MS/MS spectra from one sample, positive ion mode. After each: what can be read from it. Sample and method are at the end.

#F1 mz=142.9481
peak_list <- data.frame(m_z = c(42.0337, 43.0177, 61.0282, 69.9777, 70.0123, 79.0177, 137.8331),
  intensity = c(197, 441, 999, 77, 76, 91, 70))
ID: Unassigned. tR 14.0 min. Energy setting: 35.

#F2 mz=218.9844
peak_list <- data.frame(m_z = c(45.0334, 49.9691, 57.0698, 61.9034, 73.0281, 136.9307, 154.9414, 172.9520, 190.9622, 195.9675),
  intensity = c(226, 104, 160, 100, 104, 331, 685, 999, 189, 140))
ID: Reads as inorganic or metal-containing ion. tR 14.0 min. Energy setting: 35.

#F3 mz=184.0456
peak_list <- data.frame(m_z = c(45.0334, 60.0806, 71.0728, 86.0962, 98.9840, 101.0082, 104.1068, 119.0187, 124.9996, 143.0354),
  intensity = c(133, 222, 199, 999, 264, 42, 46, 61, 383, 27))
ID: Unassigned. The spectrum may be mixed. tR 14.0 min. Energy setting: 35.

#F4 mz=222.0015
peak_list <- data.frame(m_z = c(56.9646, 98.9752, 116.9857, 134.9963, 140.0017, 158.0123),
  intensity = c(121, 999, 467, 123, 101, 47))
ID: Reads as inorganic or metal-containing ion. tR 14.0 min. Energy setting: 35.

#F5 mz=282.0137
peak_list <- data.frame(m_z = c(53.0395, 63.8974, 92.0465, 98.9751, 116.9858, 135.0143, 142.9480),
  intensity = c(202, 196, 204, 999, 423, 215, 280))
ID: Reads as inorganic or metal-containing ion. tR 14.0 min. Energy setting: 35.

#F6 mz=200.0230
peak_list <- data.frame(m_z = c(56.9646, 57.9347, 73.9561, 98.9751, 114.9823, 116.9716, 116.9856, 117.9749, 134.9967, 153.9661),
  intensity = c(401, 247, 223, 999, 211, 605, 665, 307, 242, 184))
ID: Reads as inorganic or metal-containing ion. tR 14.0 min. Energy setting: 35.

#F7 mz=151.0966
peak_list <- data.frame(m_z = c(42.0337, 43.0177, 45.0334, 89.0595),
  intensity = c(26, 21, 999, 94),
  ion = c(NA, NA, "C2H5O+", "C4H9O2+"))
ID: [M+H]+ of C6H14O4; best candidate, uncertain: Triethylene glycol, OCCOCCOCCO. Likely class: Organooxygen compounds. tR 14.0 min. Energy setting: 35.
Possible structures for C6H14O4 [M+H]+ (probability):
Triethylene glycol, OCCOCCOCCO 56%
other 44%

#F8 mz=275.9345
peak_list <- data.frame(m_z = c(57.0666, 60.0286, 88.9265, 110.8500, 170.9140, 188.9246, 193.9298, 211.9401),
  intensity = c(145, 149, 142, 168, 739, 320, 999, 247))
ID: Reads as inorganic or metal-containing ion. tR 14.0 min. Energy setting: 35.

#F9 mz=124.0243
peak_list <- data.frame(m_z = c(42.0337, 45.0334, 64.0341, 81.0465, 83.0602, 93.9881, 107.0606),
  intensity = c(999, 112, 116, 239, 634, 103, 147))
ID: Low-mass fragments fit 45.0334 C2H5O+. tR 14.0 min. Energy setting: 35.

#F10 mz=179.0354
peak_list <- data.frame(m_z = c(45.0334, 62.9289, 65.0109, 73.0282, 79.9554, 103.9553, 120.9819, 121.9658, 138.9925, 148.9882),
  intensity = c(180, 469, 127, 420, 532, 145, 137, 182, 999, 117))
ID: Low-mass fragments fit 73.0282 C3H5O2+, 45.0334 C2H5O+. tR 14.0 min. Energy setting: 35.

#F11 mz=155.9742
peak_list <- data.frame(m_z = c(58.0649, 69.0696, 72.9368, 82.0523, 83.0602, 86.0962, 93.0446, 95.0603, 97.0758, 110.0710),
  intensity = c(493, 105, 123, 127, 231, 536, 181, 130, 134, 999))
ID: No annotation. tR 14.0 min. Energy setting: 35.

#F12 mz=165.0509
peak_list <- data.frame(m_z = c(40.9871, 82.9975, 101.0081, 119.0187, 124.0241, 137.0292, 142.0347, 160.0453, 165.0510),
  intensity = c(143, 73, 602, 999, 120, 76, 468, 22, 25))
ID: Reads as magnesium adduct ion (MgC6H9N2O2+). tR 14.0 min. Energy setting: 35.

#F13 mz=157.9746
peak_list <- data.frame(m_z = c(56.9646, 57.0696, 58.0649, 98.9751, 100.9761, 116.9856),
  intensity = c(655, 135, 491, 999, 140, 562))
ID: Reads as inorganic or metal-containing ion. The spectrum may be mixed. tR 14.0 min. Energy setting: 35.

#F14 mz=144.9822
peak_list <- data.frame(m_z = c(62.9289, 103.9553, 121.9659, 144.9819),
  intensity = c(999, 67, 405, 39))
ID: Reads as inorganic or metal-containing ion. tR 14.0 min. Energy setting: 35.

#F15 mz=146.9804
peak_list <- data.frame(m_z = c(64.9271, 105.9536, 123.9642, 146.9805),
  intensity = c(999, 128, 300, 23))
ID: Reads as inorganic or metal-containing ion. tR 14.0 min. Energy setting: 35.

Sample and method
Sample origin: Homo sapiens
Mass spectrometer: Thermo Orbitrap Fusion Lumos Tribrid
Method: HILIC positive mode
Treatment: untreated control
Material: CAR-T cells
Health: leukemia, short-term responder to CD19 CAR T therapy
Sample metadata: outcome: Short term responders
Study: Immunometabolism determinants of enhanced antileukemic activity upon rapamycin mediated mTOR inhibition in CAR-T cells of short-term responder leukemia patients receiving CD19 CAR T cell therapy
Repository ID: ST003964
